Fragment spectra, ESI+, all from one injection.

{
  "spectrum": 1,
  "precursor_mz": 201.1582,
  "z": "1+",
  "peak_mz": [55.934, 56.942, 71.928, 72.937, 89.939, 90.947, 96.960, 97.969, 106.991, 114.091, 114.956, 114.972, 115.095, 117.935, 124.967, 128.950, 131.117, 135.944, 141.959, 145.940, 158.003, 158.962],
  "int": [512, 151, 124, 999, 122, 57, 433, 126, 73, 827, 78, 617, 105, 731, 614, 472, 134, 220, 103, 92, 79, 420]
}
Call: Ion formula probably C10H21N2O2+. Much of the strong signal is not assigned to this ion. tR 4.0 min.

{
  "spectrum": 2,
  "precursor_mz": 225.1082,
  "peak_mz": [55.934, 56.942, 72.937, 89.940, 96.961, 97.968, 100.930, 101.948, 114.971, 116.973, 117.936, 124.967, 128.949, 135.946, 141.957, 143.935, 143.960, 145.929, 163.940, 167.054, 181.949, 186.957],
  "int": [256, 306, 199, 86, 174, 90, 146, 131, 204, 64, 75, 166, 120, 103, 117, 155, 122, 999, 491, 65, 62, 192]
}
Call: Ion formula probably C10H18NaO4+. Another ion of the same compound would help confirm this. Much of the strong signal is not assigned to this ion. tR 5.3 min.

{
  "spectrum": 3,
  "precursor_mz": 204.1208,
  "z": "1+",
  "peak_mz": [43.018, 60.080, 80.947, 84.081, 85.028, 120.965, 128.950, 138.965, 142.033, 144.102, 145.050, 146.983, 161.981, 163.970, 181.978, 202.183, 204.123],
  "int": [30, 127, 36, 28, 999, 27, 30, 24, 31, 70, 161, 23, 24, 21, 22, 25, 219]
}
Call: Tentatively Acetylcarnitine, CC(=O)OC(CC(=O)O)C[N+](C)(C)C or a related isomer (C9H18NO4, [M]+). This scan alone may not settle the call. (p = 0.52). tR 0.7 min.
Possible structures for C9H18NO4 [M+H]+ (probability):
Acetylcarnitine, CC(=O)OC(CC(=O)O)C[N+](C)(C)C: 0.30
none of these: 0.70
Fragment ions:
204.123 = precursor
144.102 = C7H14NO2+ (loss of C2H4O2)
85.028 = C4H5O2+
60.080 = C3H10N+

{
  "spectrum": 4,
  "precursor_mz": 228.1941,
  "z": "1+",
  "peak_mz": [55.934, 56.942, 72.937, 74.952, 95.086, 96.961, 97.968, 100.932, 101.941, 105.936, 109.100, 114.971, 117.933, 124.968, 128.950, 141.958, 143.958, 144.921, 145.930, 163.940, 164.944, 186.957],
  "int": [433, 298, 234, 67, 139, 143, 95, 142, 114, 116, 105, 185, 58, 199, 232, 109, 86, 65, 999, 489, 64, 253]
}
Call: Reads as inorganic or metal-containing ion. (p = 0.80). tR 6.5 min.

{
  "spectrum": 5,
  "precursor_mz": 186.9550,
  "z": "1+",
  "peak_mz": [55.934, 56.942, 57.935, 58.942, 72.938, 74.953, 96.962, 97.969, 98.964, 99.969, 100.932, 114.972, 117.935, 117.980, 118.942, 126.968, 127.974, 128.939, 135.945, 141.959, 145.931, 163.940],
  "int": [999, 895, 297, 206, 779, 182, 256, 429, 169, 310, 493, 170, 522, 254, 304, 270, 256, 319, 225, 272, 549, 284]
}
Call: Reads as inorganic or metal-containing ion. (p = 0.80). tR 0.1 min.

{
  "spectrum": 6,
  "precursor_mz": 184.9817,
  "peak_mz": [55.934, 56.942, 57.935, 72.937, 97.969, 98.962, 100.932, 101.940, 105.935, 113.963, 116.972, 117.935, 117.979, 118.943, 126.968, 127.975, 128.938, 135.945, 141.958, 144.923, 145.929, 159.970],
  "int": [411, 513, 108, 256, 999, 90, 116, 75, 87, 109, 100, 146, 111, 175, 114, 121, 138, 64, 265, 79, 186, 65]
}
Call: Reads as inorganic or metal-containing ion. (p = 0.80). tR 2.2 min.

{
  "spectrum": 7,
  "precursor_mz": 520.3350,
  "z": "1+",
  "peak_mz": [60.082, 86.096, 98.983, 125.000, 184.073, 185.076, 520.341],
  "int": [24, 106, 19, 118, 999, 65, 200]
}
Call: Likely the lipid LPC 18:2 (C26H50NO7P, [M+H]+). (p = 0.84). tR 8.2 min.
Fragment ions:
520.341 = precursor
184.073 = C5H15NO4P+
125.000 = C2H6O4P+
86.096 = C5H12N+

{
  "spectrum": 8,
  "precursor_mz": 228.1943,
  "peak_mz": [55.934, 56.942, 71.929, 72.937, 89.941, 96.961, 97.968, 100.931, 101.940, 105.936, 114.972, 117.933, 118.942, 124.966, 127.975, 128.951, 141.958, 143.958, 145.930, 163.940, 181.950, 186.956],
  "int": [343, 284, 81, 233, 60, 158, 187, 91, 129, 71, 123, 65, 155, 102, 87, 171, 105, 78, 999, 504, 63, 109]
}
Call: Reads as inorganic or metal-containing ion. (p = 0.80). tR 6.5 min.

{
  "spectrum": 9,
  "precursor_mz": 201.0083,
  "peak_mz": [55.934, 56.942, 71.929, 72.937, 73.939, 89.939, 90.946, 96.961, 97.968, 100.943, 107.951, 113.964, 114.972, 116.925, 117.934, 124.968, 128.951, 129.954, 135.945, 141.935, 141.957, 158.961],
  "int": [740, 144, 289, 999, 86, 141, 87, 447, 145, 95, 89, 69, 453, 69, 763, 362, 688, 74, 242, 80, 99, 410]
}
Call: Reads as inorganic or metal-containing ion. (p = 0.80). tR 3.1 min.

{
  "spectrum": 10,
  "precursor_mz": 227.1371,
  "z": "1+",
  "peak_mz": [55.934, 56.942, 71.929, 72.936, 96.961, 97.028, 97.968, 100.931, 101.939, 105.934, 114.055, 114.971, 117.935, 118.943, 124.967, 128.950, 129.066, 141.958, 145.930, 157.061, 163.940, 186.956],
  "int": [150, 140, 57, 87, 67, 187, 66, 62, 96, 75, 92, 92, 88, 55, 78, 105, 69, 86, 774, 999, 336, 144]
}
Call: Likely formula C11H18N2O3 ([M+H]+, ion C11H19N2O3+). Much of the strong signal is not assigned to this ion. tR 5.7 min.

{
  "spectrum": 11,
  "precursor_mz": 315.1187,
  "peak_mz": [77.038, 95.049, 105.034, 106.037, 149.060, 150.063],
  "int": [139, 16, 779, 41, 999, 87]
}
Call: [M+H]+ of C18H18O5; probably Diethylene glycol dibenzoate, O=C(OCCOCCOC(=O)c1ccccc1)c1ccccc1 or a near isomer. (p = 0.88). tR 7.6 min.
Possible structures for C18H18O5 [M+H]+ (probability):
Diethylene glycol dibenzoate, O=C(OCCOCCOC(=O)c1ccccc1)c1ccccc1: 0.42
none of these: 0.58
Fragment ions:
149.060 = C9H9O2+
105.034 = C7H5O+
77.038 = C6H5+

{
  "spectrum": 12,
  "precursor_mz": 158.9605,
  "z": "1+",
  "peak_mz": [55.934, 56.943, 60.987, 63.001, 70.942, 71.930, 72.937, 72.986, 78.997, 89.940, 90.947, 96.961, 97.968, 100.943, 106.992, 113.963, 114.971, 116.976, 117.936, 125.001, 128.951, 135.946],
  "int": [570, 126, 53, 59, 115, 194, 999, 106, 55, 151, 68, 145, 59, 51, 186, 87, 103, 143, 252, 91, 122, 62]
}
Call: Reads as inorganic or metal-containing ion. (p = 0.80). tR 1.5 min.

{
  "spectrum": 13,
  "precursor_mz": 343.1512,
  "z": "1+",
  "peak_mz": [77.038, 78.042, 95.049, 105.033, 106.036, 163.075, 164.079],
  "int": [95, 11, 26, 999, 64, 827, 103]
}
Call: [M+H]+ of C20H22O5; probably Di(propylene glycol) dibenzoate, CC(COCC(C)OC(=O)c1ccccc1)OC(=O)c1ccccc1 or a near isomer. Class: Benzene and substituted derivatives. (p = 0.83). tR 8.5 min.
Possible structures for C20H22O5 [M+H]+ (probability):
Di(propylene glycol) dibenzoate, CC(COCC(C)OC(=O)c1ccccc1)OC(=O)c1ccccc1: 0.30
2-(2-benzoyloxypropoxy)propyl benzoate, CC(COC(=O)c1ccccc1)OCC(C)OC(=O)c1ccccc1: 0.11
3-(3-benzoyloxypropoxy)propyl benzoate, O=C(OCCCOCCCOC(=O)c1ccccc1)c1ccccc1: 0.10
2-(1-benzoyloxypropan-2-yloxy)propyl benzoate, CC(COC(=O)c1ccccc1)OC(C)COC(=O)c1ccccc1: 0.09
none of these: 0.40
Fragment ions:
163.075 = C10H11O2+
105.033 = C7H5O+
77.038 = C6H5+

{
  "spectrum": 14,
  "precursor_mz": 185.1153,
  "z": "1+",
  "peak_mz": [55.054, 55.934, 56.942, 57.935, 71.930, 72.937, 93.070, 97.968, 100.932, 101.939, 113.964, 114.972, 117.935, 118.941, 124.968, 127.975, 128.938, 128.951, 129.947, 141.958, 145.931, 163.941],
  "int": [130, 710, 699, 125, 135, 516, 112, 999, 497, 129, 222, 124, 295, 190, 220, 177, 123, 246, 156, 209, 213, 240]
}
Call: Ion formula probably C10H17O3+. The call may need more than this one scan. Much of the strong signal is not assigned to this ion. tR 5.3 min.

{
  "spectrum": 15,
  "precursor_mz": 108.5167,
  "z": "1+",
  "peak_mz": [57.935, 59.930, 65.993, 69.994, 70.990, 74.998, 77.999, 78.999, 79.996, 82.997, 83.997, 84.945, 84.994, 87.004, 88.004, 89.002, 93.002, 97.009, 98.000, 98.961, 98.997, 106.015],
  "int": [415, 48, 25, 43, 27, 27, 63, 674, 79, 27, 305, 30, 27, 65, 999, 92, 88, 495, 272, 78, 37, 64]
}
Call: Reads as inorganic or metal-containing ion. This scan alone may not settle the call. (p = 0.74). tR 8.8 min.

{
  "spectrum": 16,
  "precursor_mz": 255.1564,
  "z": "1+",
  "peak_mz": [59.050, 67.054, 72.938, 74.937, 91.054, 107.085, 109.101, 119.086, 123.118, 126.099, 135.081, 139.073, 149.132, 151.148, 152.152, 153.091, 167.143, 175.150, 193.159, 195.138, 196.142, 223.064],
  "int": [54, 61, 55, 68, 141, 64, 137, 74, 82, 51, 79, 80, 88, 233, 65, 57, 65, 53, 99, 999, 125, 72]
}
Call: Likely formula C14H22O4 ([M+H]+, ion C14H23O4+). (p = 0.86). tR 6.6 min.
Fragment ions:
195.138 = C12H19O2+ (loss of C2H4O2)
193.159 = C13H21O+ (loss of CH2O3)
167.143 = C11H19O+ (loss of C3H4O3)
153.091 = C9H13O2+
151.148 = C11H19+
149.132 = C11H17+
135.081 = C9H11O+
119.086 = C9H11+
109.101 = C8H13+
107.085 = C8H11+
91.054 = C7H7+
67.054 = C5H7+

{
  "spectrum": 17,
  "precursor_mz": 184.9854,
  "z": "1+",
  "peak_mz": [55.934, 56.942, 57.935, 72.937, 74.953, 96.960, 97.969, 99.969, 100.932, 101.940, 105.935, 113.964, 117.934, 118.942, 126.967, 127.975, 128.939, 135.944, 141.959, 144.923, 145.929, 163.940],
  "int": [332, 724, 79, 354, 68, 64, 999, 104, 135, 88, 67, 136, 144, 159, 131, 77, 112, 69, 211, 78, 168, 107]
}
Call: Reads as inorganic or metal-containing ion. (p = 0.80). tR 2.1 min.

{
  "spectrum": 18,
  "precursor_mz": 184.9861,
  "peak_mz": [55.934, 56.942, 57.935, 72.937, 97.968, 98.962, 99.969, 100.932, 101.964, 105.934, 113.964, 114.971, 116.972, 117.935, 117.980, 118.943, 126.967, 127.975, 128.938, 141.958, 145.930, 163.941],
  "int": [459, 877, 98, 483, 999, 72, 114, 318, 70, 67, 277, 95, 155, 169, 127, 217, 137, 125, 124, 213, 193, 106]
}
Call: Reads as inorganic or metal-containing ion. (p = 0.80). tR 2.2 min.

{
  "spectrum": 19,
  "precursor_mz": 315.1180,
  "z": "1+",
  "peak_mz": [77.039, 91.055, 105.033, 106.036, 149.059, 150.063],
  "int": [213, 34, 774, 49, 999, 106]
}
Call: [M+H]+ of C18H18O5; probably Diethylene glycol dibenzoate, O=C(OCCOCCOC(=O)c1ccccc1)c1ccccc1 or a near isomer. (p = 0.87). tR 9.5 min.
Possible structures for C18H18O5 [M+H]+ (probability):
Diethylene glycol dibenzoate, O=C(OCCOCCOC(=O)c1ccccc1)c1ccccc1: 0.49
none of these: 0.51
Fragment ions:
149.059 = C9H9O2+
105.033 = C7H5O+
77.039 = C6H5+

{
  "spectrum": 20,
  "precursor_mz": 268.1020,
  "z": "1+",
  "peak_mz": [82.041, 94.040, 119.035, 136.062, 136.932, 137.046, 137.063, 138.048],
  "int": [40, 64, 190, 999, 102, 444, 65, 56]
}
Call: Likely Adenosine, Nc1ncnc2c1ncn2C1OC(CO)C(O)C1O (C10H13N5O4, [M+H]+). Class: Purine nucleosides. (p = 0.83). tR 1.0 min.
Possible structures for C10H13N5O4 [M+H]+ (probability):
Adenosine, Nc1ncnc2c1ncn2C1OC(CO)C(O)C1O: 0.83
none of these: 0.17
Fragment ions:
137.046 = C5H5N4O+
136.062 = C5H6N5+ protonated adenine
119.035 = C5H3N4+
94.040 = C4H4N3+

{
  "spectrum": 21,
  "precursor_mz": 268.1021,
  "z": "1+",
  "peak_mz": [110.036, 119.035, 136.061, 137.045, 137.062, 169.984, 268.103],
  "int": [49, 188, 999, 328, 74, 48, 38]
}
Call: Likely Adenosine, Nc1ncnc2c1ncn2C1OC(CO)C(O)C1O (C10H13N5O4, [M+H]+). Class: Purine nucleosides. (p = 0.83). tR 0.7 min.
Possible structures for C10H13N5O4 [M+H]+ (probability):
Adenosine, Nc1ncnc2c1ncn2C1OC(CO)C(O)C1O: 0.83
none of these: 0.17
Fragment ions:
268.103 = precursor
137.045 = C5H5N4O+
136.061 = C5H6N5+ protonated adenine
119.035 = C5H3N4+

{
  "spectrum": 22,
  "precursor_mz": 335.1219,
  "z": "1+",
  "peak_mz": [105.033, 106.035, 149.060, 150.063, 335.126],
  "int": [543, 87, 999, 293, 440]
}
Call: Likely formula C19H20O4 ([M+Na]+, ion C19H20NaO4+). Another ion of the same compound would help confirm this. (p = 0.89). tR 8.7 min.
Fragment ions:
335.126 = precursor
149.060 = C9H9O2+
105.033 = C7H5O+

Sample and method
Sample origin: Mus musculus
Instrument: impact II
Preparation in this study: 10 mg tissue extracted with acetonitrile:methanol:water 2:2:1, dried, resuspended in acetonitrile-water 1:1; RP C18 UHPLC (BEH C18) on Bruker Impact II QTOF, positive mode.
Run details: method: reversed-phase C18, positive mode, Impact II QTOF; material: white adipose tissue
Study: Analysis of dietary 13C6 isotope tracing through untargeted metabolomics - Reversephasepositive part
Keywords: Kidney
MassIVE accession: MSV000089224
